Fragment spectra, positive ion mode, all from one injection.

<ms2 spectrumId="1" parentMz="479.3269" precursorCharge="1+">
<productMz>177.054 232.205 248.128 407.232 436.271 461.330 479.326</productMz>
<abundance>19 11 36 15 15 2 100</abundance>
<label>"" "C16H26N+" "C14H18NO3+" "C25H31N2O3+ loss of C5H12" "C27H36N2O3+•" "" "C30H43N2O3+ precursor"</label>
</ms2>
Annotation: Tentative composition C30H43N2O3+. This ion alone may not settle the call. Confidence 0.76. tR 6.5 min.

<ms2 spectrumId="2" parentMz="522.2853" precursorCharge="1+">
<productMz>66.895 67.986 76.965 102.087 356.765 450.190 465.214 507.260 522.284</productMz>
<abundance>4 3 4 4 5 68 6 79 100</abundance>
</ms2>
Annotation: Candidate ion formulas, none certain: C31H40NO6+ (66% of fragment height). tR 6.5 min.

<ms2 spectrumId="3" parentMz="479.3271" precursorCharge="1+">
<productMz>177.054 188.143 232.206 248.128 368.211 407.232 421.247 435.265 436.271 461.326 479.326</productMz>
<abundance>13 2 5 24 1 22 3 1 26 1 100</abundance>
<label>"" "C13H18N+" "C16H26N+" "C14H18NO3+" "" "C25H31N2O3+ loss of C5H12" "" "C27H35N2O3+ loss of C3H8" "C27H36N2O3+•" "" "C30H43N2O3+ precursor"</label>
</ms2>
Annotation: Tentative composition C30H43N2O3+. This ion alone may not settle the call. Confidence 0.77. tR 6.5 min.

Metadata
Species: Nandina domestica
MS platform: Orbitrap Fusion
Sample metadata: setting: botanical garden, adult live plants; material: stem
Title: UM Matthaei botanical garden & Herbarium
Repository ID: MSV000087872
